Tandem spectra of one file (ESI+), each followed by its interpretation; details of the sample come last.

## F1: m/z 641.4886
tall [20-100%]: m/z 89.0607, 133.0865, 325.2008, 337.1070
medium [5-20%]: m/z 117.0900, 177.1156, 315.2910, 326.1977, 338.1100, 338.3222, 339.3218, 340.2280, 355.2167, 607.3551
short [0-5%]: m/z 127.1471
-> C33H69O11+; most likely C33H68O11 as [M+H]+. No structure assigned. A better scan would help confirm this. Estimated probability 0.82. Retention 7.9 min.
Peak assignments: 89.0607 C4H9O2+; 117.0900 C6H13O2+; 127.1471 C9H19+; 133.0865 C6H13O3+; 315.2910 C19H39O3+; 325.2008 C18H29O5+
Chance of each structure for C33H68O11 [M+H]+: C13-Alcohol-10-ethoxylate, CCCCCCCCCCCCCOCCOCCOCCOCCOCCOCCOCCOCCOCCOCCO: 0.24; something else: 0.76

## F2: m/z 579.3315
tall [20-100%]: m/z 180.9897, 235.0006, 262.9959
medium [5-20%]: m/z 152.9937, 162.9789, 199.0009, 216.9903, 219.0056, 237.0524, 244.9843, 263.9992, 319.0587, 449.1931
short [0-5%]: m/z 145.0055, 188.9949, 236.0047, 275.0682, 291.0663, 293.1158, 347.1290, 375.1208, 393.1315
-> Ion formula probably C28H52O10P+. Estimated probability 0.67. Retention 8.7 min.
Peak assignments: 152.9937 C3H6O5P+; 162.9789 C4H4O5P+; 180.9897 C4H6O6P+; 199.0009 C4H8O7P+; 216.9903 C7H6O6P+; 219.0056 C7H8O6P+; 235.0006 C7H8O7P+; 237.0524 C8H14O6P+; 244.9843 C8H6O7P+; 393.1315 C16H26O9P+; 449.1931 C20H34O9P+

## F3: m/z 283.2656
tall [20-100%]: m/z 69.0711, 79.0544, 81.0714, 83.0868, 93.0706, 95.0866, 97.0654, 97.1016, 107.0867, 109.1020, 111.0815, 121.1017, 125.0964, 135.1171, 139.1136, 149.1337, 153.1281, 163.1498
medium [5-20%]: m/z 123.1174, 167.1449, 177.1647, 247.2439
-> C18H35O2+; most likely C18H34O2 as [M+H]+. No structure assigned. Class: Fatty Acyls. Estimated probability 0.86. Retention 7.6 min.
Peak assignments: 79.0544 C6H7+; 93.0706 C7H9+; 95.0866 C7H11+; 97.0654 C6H9O+; 97.1016 C7H13+; 109.1020 C8H13+; 111.0815 C7H11O+; 121.1017 C9H13+; 123.1174 C9H15+; 125.0964 C8H13O+; 135.1171 C10H15+; 153.1281 C10H17O+

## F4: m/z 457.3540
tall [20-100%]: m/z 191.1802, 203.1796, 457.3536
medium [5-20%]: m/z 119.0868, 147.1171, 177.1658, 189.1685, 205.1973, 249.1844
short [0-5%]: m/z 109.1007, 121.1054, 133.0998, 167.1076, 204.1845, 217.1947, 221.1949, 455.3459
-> By mass alone: 147.1171 C11H15+, 109.1007 C8H13+. Retention 8.1 min.

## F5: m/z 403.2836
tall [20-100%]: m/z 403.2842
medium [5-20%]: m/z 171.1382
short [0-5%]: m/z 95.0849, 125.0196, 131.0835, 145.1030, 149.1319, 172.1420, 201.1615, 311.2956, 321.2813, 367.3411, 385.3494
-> By mass alone: 149.1319 C11H17+, 95.0849 C7H11+. Tentative formulas, best first: C25H39O4+, score 0.32. Retention 8.6 min.

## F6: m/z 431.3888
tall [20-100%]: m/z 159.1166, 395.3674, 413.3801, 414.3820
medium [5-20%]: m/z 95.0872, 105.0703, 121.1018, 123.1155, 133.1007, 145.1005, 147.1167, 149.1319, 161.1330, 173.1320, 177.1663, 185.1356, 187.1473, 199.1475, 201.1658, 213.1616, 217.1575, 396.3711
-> C29H51O2+; most likely C29H50O2 as [M+H]+. No structure assigned. Class: Steroids and steroid derivatives. Estimated probability 0.86. Retention 9.1 min.
Peak assignments: 105.0703 C8H9+; 121.1018 C9H13+; 133.1007 C10H13+; 145.1005 C11H13+; 147.1167 C11H15+; 149.1319 C11H17+; 159.1166 C12H15+; 161.1330 C12H17+; 173.1320 C13H17+; 187.1473 C14H19+; 199.1475 C15H19+; 217.1575 C15H21O+; 395.3674 C29H47+; 413.3801 C29H49O+
Chance of each structure for C29H50O2 [M+H]+: Stigmast-4-ene-3,6-diol, CCC(CCC(C)C1CCC2C3CC(O)C4=CC(O)CCC4(C)C3CCC12C)C(C)C: 0.22; CCC(CCC(C)C1CCC2C3C=CC4(O)CC(O)CCC4(C)C3CCC12C)C(C)C: 0.07; CCC(CCC(C)C1CCC2C3CC4OC45CC(O)CCC5(C)C3CCC12C)C(C)C: 0.04; CC(C)CCCC(C)C1CCC2C3CC=C4C(C)(C)C(O)C(O)CC4(C)C3CCC12C: 0.03; something else: 0.64

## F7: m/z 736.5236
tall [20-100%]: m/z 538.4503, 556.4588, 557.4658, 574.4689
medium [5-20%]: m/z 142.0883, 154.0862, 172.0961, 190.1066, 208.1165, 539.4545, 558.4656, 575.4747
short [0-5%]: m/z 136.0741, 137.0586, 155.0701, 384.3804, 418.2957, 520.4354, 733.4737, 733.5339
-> C38H74NO12+; most likely C38H73NO12 as [M+H]+. No structure assigned. Estimated probability 0.81. Retention 8.7 min.
Peak assignments: 154.0862 C8H12NO2+; 155.0701 C8H11O3+; 172.0961 C8H14NO3+; 190.1066 C8H16NO4+; 208.1165 C8H18NO5+; 538.4503 C32H60NO5+; 556.4588 C32H62NO6+; 574.4689 C32H64NO7+
Chance of each structure for C38H73NO12 [M+H]+: CCCCCCCCCCCCCCCCCCCCCCC(O)C(=O)NC(COC1OC(CO)C(O)C(O)C1O)C(O)C(O)CCCC(=O)O (in silico): 0.13; something else: 0.87

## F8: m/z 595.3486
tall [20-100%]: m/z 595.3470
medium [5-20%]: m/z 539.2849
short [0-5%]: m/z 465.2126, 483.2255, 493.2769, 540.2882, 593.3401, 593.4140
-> Losses from the precursor: C4H8 to 539.2849. Tentative formulas, best first: C32H51O10+, score 0.11. Retention 9.3 min.

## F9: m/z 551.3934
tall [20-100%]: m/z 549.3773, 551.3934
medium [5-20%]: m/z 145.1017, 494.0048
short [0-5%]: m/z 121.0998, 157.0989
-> Ion formula probably C30H56NaO7+. A better scan would help confirm this. Retention 9.6 min.

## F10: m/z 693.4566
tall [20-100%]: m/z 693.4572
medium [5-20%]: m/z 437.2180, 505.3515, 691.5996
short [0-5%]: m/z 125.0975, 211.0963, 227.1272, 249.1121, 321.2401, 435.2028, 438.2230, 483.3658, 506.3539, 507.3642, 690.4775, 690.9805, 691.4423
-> Ion formula probably C37H66NaO10+. Retention 9.5 min.
Peak assignments: 211.0963 C11H15O4+; 227.1272 C12H19O4+; 249.1121 C14H17O4+; 321.2401 C18H34NaO3+; 507.3642 C28H52NaO6+; 693.4572 C37H66NaO10+ precursor

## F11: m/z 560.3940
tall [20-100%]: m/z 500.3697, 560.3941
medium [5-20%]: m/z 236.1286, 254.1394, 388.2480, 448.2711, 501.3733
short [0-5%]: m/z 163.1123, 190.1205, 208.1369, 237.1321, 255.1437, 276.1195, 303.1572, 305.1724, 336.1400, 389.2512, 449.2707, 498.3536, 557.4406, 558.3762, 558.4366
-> C31H55NNaO6+; most likely C31H55NO6 as [M+Na]+. No structure assigned. Estimated probability 0.82. Retention 9.7 min.
Peak assignments: 163.1123 C11H15O+; 190.1205 C10H17NNaO+; 236.1286 C13H18NO3+; 254.1394 C13H20NO4+; 276.1195 C13H19NNaO4+; 305.1724 C16H26NaO4+; 336.1400 C15H23NNaO6+; 388.2480 C21H35NNaO4+; 389.2512 C21H36NNaO4+•; 498.3536 C29H49NNaO4+; 500.3697 C29H51NNaO4+; 560.3941 C31H55NNaO6+ precursor

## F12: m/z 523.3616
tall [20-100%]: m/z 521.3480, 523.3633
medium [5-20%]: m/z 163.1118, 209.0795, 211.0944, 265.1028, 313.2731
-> Ion formula probably C28H52NaO7+. Retention 9.0 min.

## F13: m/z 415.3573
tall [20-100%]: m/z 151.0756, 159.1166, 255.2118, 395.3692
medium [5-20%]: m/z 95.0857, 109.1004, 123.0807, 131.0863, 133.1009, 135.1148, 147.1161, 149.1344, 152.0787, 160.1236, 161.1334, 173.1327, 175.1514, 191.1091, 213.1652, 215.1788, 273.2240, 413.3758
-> Ion formula probably C28H47O2+. Estimated probability 0.72. Retention 9.1 min.
Peak assignments: 95.0857 C7H11+; 109.1004 C8H13+; 123.0807 C8H11O+; 131.0863 C10H11+; 133.1009 C10H13+; 147.1161 C11H15+; 151.0756 C9H11O2+; 159.1166 C12H15+; 161.1334 C12H17+; 173.1327 C13H17+; 213.1652 C16H21+; 215.1788 C16H23+; 255.2118 C19H27+
Chance of each structure for C28H46O2 [M+H]+: dehydro-gamma-tocopherol, Cc1c(O)cc2c(c1C)OC(C)(CCCC(C)CCCC(C)CCCC(C)C)C=C2: 0.16; CC(=CCCC1(C)CCc2cc(O)c(C)c(C)c2O1)CCCC(C)CCCC(C)C: 0.05; CC(C)=CCCC(C)CCCC(C)CCCC1(C)CCc2cc(O)c(C)c(C)c2O1: 0.05; CC(C)=CCCC(C)CCCC(C)CCCC1(C)CCc2c(C)c(O)cc(C)c2O1: 0.04; something else: 0.70

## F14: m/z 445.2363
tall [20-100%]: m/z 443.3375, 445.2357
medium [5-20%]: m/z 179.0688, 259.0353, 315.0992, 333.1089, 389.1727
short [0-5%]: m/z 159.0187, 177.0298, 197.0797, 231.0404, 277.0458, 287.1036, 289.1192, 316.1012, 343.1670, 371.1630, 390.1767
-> Ion formula probably C20H39NaO7P+. Some main peaks are unassigned, so the spectrum may be mixed. Retention 7.9 min.

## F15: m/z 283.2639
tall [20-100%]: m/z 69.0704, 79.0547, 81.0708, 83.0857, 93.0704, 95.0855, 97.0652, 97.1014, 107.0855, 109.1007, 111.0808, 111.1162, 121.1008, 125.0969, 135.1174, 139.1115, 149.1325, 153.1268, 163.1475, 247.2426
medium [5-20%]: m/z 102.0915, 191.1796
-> C18H35O2+; most likely C18H34O2 as [M+H]+. No structure assigned. Estimated probability 0.86. Retention 9.0 min.
Peak assignments: 69.0704 C5H9+; 79.0547 C6H7+; 81.0708 C6H9+; 83.0857 C6H11+; 93.0704 C7H9+; 95.0855 C7H11+; 97.0652 C6H9O+; 97.1014 C7H13+; 107.0855 C8H11+; 109.1007 C8H13+; 111.0808 C7H11O+; 111.1162 C8H15+; 121.1008 C9H13+; 125.0969 C8H13O+; 135.1174 C10H15+; 139.1115 C9H15O+; 149.1325 C11H17+; 153.1268 C10H17O+; 247.2426 C18H31+

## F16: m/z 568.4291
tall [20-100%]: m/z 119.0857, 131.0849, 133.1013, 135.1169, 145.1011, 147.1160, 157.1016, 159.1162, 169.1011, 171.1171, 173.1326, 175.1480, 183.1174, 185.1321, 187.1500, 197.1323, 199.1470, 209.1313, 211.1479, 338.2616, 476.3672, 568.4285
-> By mass alone: 173.1326 C13H17+, 171.1171 C13H15+, 169.1011 C13H13+, 159.1162 C12H15+, 157.1016 C12H13+, 145.1011 C11H13+, 135.1169 C10H15+, 133.1013 C10H13+, 131.0849 C10H11+, 119.0857 C9H11+. Tentative formulas, best first: C36H59NO2P+, score 0.10. Retention 9.6 min.

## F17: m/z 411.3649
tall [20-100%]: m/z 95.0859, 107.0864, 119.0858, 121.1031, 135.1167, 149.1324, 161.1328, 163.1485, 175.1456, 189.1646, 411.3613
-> Ion formula probably C29H47O+. A better scan would help confirm this. Estimated probability 0.88. Retention 8.3 min.
Peak assignments: 95.0859 C7H11+; 107.0864 C8H11+; 119.0858 C9H11+; 135.1167 C10H15+; 149.1324 C11H17+; 161.1328 C12H17+; 163.1485 C12H19+; 189.1646 C14H21+; 411.3613 C29H47O+ precursor
Chance of each structure for C29H46O [M+H]+: CC(=CCCC(C)=CCCc1ccoc1)CCC=C(C)CCC=C(C)CCC(C)C: 0.19; CC1(C)CCC2=C(C1)C1CCC3C4(C)CCC(=O)C(C)(C)C4CCC3(C)C1(C)CC2: 0.12; C=C(C)C1CCC2(C)CCC3(C)C(CCC4C5(C)CC(=O)C(C)(C)C5CCC43C)C12: 0.10; something else: 0.59

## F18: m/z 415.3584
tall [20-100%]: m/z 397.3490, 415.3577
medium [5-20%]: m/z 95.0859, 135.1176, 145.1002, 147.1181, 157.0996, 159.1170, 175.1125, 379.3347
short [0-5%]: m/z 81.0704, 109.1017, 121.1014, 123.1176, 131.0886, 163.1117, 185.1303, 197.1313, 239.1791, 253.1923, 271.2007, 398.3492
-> C28H47O2+; most likely C28H46O2 as [M+H]+. No structure assigned. Class: Steroids and steroid derivatives. Estimated probability 0.82. Retention 9.6 min.
Peak assignments: 81.0704 C6H9+; 95.0859 C7H11+; 109.1017 C8H13+; 121.1014 C9H13+; 123.1176 C9H15+; 135.1176 C10H15+; 145.1002 C11H13+; 159.1170 C12H15+; 163.1117 C11H15O+; 175.1125 C12H15O+; 197.1313 C15H17+; 379.3347 C28H43+; 397.3490 C28H45O+; 415.3577 C28H47O2+ precursor
Chance of each structure for C28H46O2 [M+H]+: CC(C)C(C)CCC(C)C1CCC2C3C(C=O)=C4CC(O)CCC4(C)C3CCC12C: 0.17; 7-Ketocampesterol, CC(C)C(C)CCC(C)C1CCC2C3C(=O)C=C4CC(O)CCC4(C)C3CCC12C: 0.12; CCC(CCCC1CCC2C3C(=O)C=C4CC(O)CCC4(C)C3CCC12C)C(C)C: 0.03; something else: 0.68

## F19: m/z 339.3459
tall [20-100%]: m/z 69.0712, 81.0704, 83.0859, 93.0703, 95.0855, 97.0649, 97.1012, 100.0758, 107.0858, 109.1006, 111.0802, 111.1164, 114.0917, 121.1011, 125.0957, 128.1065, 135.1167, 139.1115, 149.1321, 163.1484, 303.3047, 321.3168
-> By mass alone: 135.1167 C10H15+, 121.1011 C9H13+, 111.1164 C8H15+, 109.1006 C8H13+, 107.0858 C8H11+, 97.1012 C7H13+, 95.0855 C7H11+, 93.0703 C7H9+, 83.0859 C6H11+, 81.0704 C6H9+. Retention 9.7 min.

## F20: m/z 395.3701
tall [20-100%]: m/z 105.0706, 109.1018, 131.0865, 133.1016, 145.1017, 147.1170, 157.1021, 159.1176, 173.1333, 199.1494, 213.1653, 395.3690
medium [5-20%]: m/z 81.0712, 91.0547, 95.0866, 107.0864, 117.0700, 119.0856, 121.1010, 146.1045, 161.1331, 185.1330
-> C29H47+; most likely C29H50O2 as [M+H-2H2O]+. No structure assigned. Class: Steroids and steroid derivatives. Estimated probability 0.90. Retention 8.2 min.
Peak assignments: 91.0547 C7H7+; 95.0866 C7H11+; 105.0706 C8H9+; 107.0864 C8H11+; 109.1018 C8H13+; 117.0700 C9H9+; 119.0856 C9H11+; 121.1010 C9H13+; 131.0865 C10H11+; 133.1016 C10H13+; 145.1017 C11H13+; 147.1170 C11H15+; 157.1021 C12H13+; 159.1176 C12H15+; 161.1331 C12H17+; 173.1333 C13H17+; 185.1330 C14H17+; 199.1494 C15H19+; 395.3690 C29H47+ precursor
Chance of each structure for C29H50O2 [M+H-2H2O]+: Ikshusterol, CCC(CCC(C)C1CCC2C3C(O)C=C4CC(O)CCC4(C)C3CCC12C)C(C)C: 0.11; something else: 0.89

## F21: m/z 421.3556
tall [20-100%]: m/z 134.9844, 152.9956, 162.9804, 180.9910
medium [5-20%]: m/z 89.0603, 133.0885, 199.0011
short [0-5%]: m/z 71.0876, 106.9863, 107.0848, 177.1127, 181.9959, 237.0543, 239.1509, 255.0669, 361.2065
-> Ion formula probably C23H49O6+. Some main peaks are unassigned, so the spectrum may be mixed. Retention 8.0 min.

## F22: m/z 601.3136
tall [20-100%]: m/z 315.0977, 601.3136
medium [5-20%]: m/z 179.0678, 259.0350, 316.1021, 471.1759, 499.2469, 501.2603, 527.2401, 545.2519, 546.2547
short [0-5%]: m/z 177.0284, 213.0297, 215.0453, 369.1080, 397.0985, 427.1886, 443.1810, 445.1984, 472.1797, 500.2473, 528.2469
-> C28H51NaO10P+; most likely C28H51O10P as [M+Na]+. No structure assigned. Estimated probability 0.85. Retention 8.7 min.
Peak assignments: 177.0284 C4H11NaO4P+; 179.0678 C8H12NaO3+; 369.1080 C15H23NaO7P+; 427.1886 C19H33NaO7P+; 443.1810 C19H33NaO8P+; 471.1759 C20H33NaO9P+; 499.2469 C25H40O8P+; 527.2401 C24H41NaO9P+; 528.2469 C24H42NaO9P+•; 545.2519 C24H43NaO10P+; 601.3136 C28H51NaO10P+ precursor

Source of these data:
Organism or sample type: Homo sapiens
Instrument: maXis
Preparation in this study: Standard methanol extraction of feces; C18 reversed-phase UHPLC; Bruker maXis Impact Q-TOF, positive mode LC-MS/MS.
Study design: Untargeted LC-MS/MS metabolomics of human fecal samples extracted with methanol.
Sample metadata: material: feces; method: C18 RP-UHPLC, positive mode, maXis Impact; extract: methanol
Data set: DDW fecal samples
Keywords: human, fecal
